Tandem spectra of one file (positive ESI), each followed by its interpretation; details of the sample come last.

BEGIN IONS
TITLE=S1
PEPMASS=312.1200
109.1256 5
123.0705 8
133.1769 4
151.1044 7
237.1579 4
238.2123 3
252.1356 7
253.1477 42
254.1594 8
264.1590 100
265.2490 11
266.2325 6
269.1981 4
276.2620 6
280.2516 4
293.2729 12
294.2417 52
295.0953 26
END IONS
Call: Best ion formula, uncertain: C16H19NNaO4+. Another ion of the same compound would help confirm this. It comes off at 179 s.

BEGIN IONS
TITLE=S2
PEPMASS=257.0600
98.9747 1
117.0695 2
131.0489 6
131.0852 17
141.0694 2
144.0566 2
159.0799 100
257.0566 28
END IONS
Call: Formula candidates: C12H15Cl2N2+ (100% of fragment height). Top candidate: [M+H]+ of C12H14Cl2N2. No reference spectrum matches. It comes off at 181 s.

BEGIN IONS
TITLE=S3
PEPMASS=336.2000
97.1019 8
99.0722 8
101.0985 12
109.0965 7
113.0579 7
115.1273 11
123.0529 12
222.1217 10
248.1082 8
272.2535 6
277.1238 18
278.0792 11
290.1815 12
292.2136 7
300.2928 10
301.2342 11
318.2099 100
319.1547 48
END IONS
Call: Ion formula C15H30NO7+; adduct and structure open. Another ion of the same compound would help confirm this. It comes off at 195 s.

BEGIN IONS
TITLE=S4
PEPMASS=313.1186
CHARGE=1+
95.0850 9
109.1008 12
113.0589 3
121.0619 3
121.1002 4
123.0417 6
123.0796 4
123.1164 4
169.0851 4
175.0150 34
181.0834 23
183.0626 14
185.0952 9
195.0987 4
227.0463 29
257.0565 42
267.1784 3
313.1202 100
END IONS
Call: Losses from the precursor: C4H8 to 257.0565. Small ions: 123.1164 C9H15+, 121.1002 C9H13+, 109.1008 C8H13+, 95.0850 C7H11+. Formula candidates: C15H22O5P+ (69% of fragment height). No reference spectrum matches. It comes off at 301 s.

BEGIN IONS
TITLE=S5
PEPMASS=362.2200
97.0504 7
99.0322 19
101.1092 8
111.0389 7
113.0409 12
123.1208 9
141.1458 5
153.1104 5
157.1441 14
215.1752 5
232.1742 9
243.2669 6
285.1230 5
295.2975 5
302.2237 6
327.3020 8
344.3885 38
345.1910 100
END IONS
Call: Small ions: 157.1441 C7H17N4+, 97.0504 C3H5N4+. Formula: undetermined. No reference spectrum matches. It comes off at 420 s.

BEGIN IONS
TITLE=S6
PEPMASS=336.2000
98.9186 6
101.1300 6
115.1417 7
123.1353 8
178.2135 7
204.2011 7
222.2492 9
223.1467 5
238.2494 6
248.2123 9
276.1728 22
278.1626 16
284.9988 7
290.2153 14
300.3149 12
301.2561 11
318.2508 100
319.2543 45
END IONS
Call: Ion formula C15H30NO7+; adduct and structure open. Another ion of the same compound would help confirm this. It comes off at 526 s.

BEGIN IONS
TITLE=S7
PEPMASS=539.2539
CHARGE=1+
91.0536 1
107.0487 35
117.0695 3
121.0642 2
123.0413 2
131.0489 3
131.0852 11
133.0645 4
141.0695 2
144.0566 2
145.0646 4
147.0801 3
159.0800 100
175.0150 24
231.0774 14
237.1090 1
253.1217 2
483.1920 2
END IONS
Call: Small ions: 131.0852 C10H11+, 107.0487 C7H7O+. Formula: undetermined. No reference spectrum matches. It comes off at 538 s.

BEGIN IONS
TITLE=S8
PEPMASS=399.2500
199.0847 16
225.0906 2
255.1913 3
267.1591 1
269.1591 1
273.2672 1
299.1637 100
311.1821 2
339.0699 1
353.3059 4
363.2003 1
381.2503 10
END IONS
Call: Best ion formula, uncertain: C18H40O7P+. This scan alone may not settle the call. It comes off at 658 s.

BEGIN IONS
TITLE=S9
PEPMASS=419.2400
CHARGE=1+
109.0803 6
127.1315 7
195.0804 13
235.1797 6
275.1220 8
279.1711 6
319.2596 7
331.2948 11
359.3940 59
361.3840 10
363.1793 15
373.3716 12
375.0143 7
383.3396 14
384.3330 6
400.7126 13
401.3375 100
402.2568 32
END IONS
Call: Losses from the precursor: C4H8 to 363.1793. Formula: undetermined. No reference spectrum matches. It comes off at 677 s.

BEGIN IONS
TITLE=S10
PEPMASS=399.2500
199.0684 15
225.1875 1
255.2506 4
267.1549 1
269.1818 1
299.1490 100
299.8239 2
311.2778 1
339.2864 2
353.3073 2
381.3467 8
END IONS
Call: Ion formula C18H40O7P+; adduct and structure open. This scan alone may not settle the call. Much of the strong signal is not assigned to this ion. It comes off at 942 s.

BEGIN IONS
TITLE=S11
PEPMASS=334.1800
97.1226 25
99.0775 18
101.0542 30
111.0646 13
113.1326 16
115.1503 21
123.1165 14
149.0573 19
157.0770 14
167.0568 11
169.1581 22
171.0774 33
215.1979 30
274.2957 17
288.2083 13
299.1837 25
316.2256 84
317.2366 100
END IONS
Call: Small ions: 169.1581 C11H21O+, 123.1165 C9H15+, 113.1326 C8H17+. Formula: undetermined. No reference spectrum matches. It comes off at 976 s.

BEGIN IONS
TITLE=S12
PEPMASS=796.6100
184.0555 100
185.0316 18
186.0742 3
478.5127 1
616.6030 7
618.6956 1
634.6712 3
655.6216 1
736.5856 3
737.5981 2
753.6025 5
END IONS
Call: Best ion formula, uncertain: C46H85NO7P+. What was isolated is the M+2 isotope of that ion. It comes off at 1217 s.

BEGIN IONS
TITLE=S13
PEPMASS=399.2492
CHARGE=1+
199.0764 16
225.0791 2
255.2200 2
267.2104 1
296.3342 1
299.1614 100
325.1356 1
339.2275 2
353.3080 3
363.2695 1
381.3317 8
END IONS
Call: [M+H]+ of C18H39O7P, probably Tri(butoxyethyl)phosphate, CCCCOCCOP(=O)(OCCOCCCC)OCCOCCCC. Likely class: Organic phosphoric acids and derivatives. This scan alone may not settle the call. It comes off at 1914 s.
Possible structures for C18H39O7P [M+H]+ (probability): Tri(butoxyethyl)phosphate, CCCCOCCOP(=O)(OCCOCCCC)OCCOCCCC, p=77%; none of these, p=23%
Peak formulas, by exact mass: 299.1614 = C12H28O6P+

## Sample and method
Instrument: LTQ Velos ETD
Method: LC-MS/MS lipidomics, positive mode
Run type: pooled QC
Project: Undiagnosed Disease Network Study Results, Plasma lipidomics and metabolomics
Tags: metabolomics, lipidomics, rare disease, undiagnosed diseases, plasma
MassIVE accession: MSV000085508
